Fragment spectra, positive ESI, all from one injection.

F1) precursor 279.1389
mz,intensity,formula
89.0601,9,
107.0494,9,C7H7O+
113.0599,7,C6H9O2+
117.0701,8,C9H9+
135.0804,9,C9H11O+
199.0751,9,C13H11O2+ loss of C6H8
211.0751,54,C14H11O2+ loss of C5H8
212.0784,10,
223.0751,7,C15H11O2+ loss of C4H8
225.0906,51,C15H13O2+ loss of C4H6
226.0940,10,
237.0906,52,C16H13O2+ loss of C3H6
238.0943,13,
279.1378,100,C19H19O2+ precursor
Interpretation: Ion C19H19O2+, likely [M+H]+ of C19H18O2; structure open. Observed at 142 s.
Ranked candidates: 30% Oc1ccc2cc1Oc1ccc(cc1)CCC=CC=CC2 as [M+H]+; 5% Oc1ccc2cc1Oc1ccc(cc1)CCC=CC(O)CC2 as [M+H-H2O]+; 65% none of these

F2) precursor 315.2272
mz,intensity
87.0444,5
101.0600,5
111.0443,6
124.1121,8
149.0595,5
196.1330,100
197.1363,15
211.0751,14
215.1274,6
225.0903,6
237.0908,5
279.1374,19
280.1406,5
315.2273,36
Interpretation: Small ions: 124.1121 C8H14N+. Ranked ion formulas (unconfirmed): C16H31N2O4+ 0.10. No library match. Observed at 143 s.

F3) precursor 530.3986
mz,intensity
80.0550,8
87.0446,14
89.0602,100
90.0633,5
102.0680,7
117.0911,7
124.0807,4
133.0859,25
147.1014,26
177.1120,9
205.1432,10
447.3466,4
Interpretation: Small ions: 89.0602 C4H9O2+, 87.0446 C4H7O2+. Often a marker: 89.0602 (polyethylene glycol unit); isomers are possible. Formula: undetermined. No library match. Observed at 222 s.

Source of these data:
Listed for the study as a whole: Homo sapiens, environmental samples
Mass spectrometer: Orbitrap (Q-Exactive)
Study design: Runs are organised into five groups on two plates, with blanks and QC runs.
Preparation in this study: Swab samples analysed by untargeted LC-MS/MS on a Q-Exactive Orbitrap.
Material: swab
